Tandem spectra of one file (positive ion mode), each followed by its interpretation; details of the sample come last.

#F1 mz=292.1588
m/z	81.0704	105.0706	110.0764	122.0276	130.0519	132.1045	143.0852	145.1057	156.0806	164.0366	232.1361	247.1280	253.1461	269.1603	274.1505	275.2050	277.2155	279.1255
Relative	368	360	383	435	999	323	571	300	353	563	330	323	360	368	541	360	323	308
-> Small ions: 156.0806 C11H10N+, 143.0852 C11H11+, 105.0706 C8H9+, 81.0704 C6H9+. tR 4.1 min.

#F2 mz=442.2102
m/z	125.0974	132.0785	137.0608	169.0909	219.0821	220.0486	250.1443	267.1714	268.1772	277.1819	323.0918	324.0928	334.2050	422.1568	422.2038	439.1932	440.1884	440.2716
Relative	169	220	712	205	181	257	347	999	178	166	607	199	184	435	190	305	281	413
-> Precursor loses HF to 422.2038. Small ions: 137.0608 C8H9O2+, 125.0974 C8H13O+. tR 4.2 min.

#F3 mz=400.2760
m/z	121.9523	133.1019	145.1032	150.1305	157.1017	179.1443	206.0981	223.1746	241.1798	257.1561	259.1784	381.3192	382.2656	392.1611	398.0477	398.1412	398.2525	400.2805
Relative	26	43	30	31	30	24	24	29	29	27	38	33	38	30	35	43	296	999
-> Precursor loses H2O to 382.2656. Small ions: 157.1017 C12H13+, 133.1019 C10H13+. tR 4.3 min.

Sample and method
Species: Mus musculus
MS platform: maXis
Preparation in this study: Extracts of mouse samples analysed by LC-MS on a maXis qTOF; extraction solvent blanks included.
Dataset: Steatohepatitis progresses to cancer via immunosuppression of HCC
Keywords: HCC, NAFLD, NASH
